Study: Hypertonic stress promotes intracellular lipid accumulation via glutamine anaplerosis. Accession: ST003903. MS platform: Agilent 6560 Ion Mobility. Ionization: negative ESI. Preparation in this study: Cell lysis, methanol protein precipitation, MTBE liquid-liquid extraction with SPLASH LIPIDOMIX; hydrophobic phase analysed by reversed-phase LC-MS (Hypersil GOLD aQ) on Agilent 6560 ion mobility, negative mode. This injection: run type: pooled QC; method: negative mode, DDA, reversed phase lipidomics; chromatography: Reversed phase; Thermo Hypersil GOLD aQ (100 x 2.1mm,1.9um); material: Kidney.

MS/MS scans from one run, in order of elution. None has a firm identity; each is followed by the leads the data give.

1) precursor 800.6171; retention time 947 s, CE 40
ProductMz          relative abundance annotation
140.0104           11                 C6H4O4-•
171.0037           8
253.2164           100                C16H29O2-
281.2459           44
283.2628           13                 C18H35O2-
296.9944           7
337.3107           19                 C22H41O2-
339.3296           17
352.9887           12
367.3602           26
Annotation: Tentative composition C45H87NO8P-. Another ion of the same compound would help confirm this. Confidence 0.71.

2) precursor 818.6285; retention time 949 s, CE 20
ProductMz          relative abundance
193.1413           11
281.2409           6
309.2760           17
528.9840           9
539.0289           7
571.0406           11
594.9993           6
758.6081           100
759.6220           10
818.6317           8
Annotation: Ion formula C45H89NO9P-; adduct and structure open.

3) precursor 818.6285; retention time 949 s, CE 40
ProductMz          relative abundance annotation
229.0083           22
258.9757           10
281.2482           35                 C18H33O2-
282.2567           12
304.9886           12
309.2797           100                C20H37O2-
382.9907           10
474.0081           12
670.9864           10
688.0367           10
Annotation: Tentative composition C45H89NO9P-. Likely class: Glycerophospholipids. Confidence 0.83.

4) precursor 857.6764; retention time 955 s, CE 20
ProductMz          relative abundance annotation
659.0183           7
797.6541           100                C46H90N2O6P-
798.6522           17
Annotation: Tentative composition C48H94N2O8P-. Confidence 0.79.

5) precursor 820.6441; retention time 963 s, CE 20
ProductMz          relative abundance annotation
311.2946           29                 C20H39O2-
556.9968           5
578.9800           5
657.0010           5
760.6208           100                C43H87NO7P-
761.6182           7
Annotation: Tentatively the lipid PE O-38:0 (C43H88NO7P, [M+CH3COO]-). Confidence 0.58.

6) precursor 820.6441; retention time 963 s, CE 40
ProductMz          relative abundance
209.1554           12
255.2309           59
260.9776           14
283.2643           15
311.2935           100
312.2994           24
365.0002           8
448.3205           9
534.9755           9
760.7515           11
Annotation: Tentative composition C45H91NO9P-.

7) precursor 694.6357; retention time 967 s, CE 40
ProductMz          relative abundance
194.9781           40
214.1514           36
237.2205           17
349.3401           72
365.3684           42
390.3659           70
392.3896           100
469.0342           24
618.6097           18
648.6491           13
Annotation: Tentative composition C43H84NO5-. Some main peaks are unassigned, so the spectrum may be mixed.

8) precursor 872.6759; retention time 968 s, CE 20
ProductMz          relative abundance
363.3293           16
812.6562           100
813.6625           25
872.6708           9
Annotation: Ion formula C49H95NO9P-; adduct and structure open.

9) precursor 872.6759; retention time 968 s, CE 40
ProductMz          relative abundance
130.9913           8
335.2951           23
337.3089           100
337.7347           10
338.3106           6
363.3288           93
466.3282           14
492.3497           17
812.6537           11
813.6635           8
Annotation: Tentative composition C49H95NO9P-.

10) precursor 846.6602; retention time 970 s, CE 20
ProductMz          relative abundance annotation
337.3112           10                 C22H41O2-
466.3242           5
786.6362           100                C45H89NO7P-
787.6375           4
846.6594           7                  C47H93NO9P- (precursor)
Annotation: Tentatively the lipid PC O-38:1 (C46H92NO7P, [M+HCOO]-). A better scan would help confirm this. Confidence 0.58.

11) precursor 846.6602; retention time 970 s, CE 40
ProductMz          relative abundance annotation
281.2495           6
309.2727           17
311.2914           4
314.0217           6
337.3110           100                C22H41O2-
338.3160           5
348.9841           7
449.3145           5
466.3308           14
786.6415           13
Annotation: Tentatively the lipid PC O-38:1 (C46H92NO7P, [M+HCOO]-). Confidence 0.62.

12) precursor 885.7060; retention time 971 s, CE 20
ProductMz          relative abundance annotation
107.0445           6
403.9871           7
825.6826           100                C48H94N2O6P-
826.6808           5
839.7178           5
885.6995           6                  C50H98N2O8P- (precursor)
Annotation: Probably SM 43:2;O2, C48H95N2O6P, as [M+CH3COO]-. Confidence 0.77.

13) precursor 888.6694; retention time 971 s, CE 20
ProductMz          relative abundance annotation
212.0559           6                  C9H10NO5-
283.2653           8
365.3386           14
366.9862           9
567.0098           5
828.6469           100                C47H91NO8P-
829.0734           7
829.6039           12
829.6448           20
888.6688           11                 C49H95NO10P- (precursor)
Annotation: Probably PE 42:1, C47H92NO8P, as [M+CH3COO]-. Confidence 0.75.

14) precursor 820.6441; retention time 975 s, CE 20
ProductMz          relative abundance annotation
165.0194           4                  C8H5O4-
221.0294           8
311.2976           21
501.0657           5
519.9984           6
538.9963           4
760.5446           5
760.6211           100                C43H87NO7P-
820.6526           6
Annotation: Tentatively the lipid PE O-38:0 (C43H88NO7P, [M+CH3COO]-). Confidence 0.59.

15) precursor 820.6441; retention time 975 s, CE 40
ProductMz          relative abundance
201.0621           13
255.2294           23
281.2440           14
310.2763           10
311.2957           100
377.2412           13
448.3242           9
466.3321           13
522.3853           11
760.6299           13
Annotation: Tentative composition C45H91NO9P-. A better scan would help confirm this.

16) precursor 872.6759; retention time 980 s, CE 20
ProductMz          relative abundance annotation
281.2477           7                  C18H33O2-
335.2843           8
337.3069           11
363.3256           9                  C24H43O2-
387.0056           6
543.9642           6
668.0075           6
812.6515           100                C47H91NO7P-
813.6527           20
872.6733           13                 C49H95NO9P- (precursor)
Annotation: Tentative composition C49H95NO9P-. Likely class: Glycerophospholipids. Confidence 0.83.

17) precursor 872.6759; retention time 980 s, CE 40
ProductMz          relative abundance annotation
152.9933           24
335.2935           59                 C22H39O2-
337.3105           60                 C22H41O2-
363.3255           100                C24H43O2-
365.3430           23
455.0294           22
474.3322           23                 C25H49NO5P-
494.3572           23
520.9810           22
698.9937           28
Annotation: Tentatively the lipid PC O-40:2 (C48H94NO7P, [M+HCOO]-). Confidence 0.65.

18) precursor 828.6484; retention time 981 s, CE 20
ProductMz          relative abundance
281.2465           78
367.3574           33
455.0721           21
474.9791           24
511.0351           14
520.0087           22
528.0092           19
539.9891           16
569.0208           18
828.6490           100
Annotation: Tentative composition C47H91NO8P-.

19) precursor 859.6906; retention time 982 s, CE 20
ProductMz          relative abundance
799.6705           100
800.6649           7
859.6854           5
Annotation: Ion formula C48H96N2O8P-; adduct and structure open.

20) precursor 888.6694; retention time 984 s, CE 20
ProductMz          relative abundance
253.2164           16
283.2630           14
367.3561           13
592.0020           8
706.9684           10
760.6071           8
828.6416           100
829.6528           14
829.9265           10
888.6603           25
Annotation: Ion formula C49H95NO10P-; adduct and structure open. A better scan would help confirm this.

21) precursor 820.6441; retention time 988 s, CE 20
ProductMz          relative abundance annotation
282.2785           10                 C18H36NO-
311.2917           29
562.0223           9
594.0181           10
683.0085           10
690.5531           9
760.6204           100                C43H87NO7P-
761.6256           16
773.4200           13
820.6324           9                  C45H91NO9P- (precursor)
Annotation: Tentatively the lipid PE O-38:0 (C43H88NO7P, [M+CH3COO]-). Confidence 0.62.

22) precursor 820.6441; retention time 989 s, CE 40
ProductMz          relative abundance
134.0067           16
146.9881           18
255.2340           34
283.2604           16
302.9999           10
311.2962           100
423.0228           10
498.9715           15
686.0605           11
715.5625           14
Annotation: Tentative composition C45H91NO9P-. A better scan would help confirm this.

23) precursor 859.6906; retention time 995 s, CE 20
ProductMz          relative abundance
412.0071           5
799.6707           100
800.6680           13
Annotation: Ion formula C48H96N2O8P-; adduct and structure open.

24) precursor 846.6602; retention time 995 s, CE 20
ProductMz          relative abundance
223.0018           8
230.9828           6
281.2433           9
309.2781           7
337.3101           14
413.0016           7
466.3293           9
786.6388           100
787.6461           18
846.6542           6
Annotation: Tentative composition C47H93NO9P-.

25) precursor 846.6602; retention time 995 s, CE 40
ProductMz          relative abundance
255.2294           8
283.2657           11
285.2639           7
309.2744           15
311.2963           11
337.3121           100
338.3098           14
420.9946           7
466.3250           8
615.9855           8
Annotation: Tentative composition C47H93NO9P-. A better scan would help confirm this.

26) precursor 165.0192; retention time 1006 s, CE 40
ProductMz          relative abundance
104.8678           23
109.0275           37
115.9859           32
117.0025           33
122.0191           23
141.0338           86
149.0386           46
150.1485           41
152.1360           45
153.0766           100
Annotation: Tentative composition C8H5O4-. Some main peaks are unassigned, so the spectrum may be mixed.

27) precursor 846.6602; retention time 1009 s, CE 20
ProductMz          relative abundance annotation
247.0206           7
311.2925           10
337.3125           35
406.0141           6
456.9908           7
473.2814           7
683.0027           8
786.6376           100                C45H89NO7P-
787.6399           17
846.6603           11                 C47H93NO9P- (precursor)
Annotation: Tentative composition C47H93NO9P-. Confidence 0.84.

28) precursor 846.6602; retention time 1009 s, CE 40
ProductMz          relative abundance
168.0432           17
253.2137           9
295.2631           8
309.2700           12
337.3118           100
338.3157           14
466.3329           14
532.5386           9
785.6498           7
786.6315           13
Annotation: Ion formula C47H93NO9P-; adduct and structure open.

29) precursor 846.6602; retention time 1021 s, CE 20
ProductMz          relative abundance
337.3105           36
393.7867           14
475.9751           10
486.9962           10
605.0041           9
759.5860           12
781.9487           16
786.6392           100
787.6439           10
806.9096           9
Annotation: Tentative composition C47H93NO9P-.

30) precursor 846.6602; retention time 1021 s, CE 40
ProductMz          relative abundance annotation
166.9948           12
281.2491           15
309.2812           24
324.9926           9
337.3106           100                C22H41O2-
466.3225           13
476.3564           9
544.9866           13
726.9500           8
786.6459           8
Annotation: Probably PE O-40:1, C45H90NO7P, as [M+CH3COO]-. Confidence 0.75.

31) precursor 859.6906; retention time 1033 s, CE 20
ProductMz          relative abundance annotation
352.3226           10
407.0785           6
765.0754           8
799.5947           6
799.6693           100                C46H92N2O6P-
800.6624           12
840.0181           6
859.6984           9                  C48H96N2O8P- (precursor)
Annotation: Tentatively the lipid SM 42:1;O2 (C47H95N2O6P, [M+HCOO]-). Confidence 0.58.

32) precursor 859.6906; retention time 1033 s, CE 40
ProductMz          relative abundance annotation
168.0447           42                 C11H6NO-
309.2836           11
318.9730           10
335.2993           9
344.0711           10
676.0584           9
689.0116           8
799.6671           100                C46H92N2O6P-
800.6785           10
801.6868           8
Annotation: Likely formula C47H95N2O6P ([M+HCOO]-, ion C48H96N2O8P-). Confidence 0.84.

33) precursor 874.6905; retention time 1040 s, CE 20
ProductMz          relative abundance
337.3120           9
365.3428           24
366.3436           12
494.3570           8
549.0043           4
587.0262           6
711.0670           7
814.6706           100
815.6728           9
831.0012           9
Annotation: Tentative composition C49H97NO9P-.

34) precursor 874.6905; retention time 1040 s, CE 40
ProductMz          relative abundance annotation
117.0501           12
185.0284           12
240.9938           12
255.2337           10
310.2815           8
337.3114           47                 C22H41O2-
365.3417           100                C24H45O2-
413.0014           11
466.3290           8                  C23H49NO6P-
814.6624           13
Annotation: Probably PE O-42:1, C47H94NO7P, as [M+CH3COO]-. Confidence 0.75.
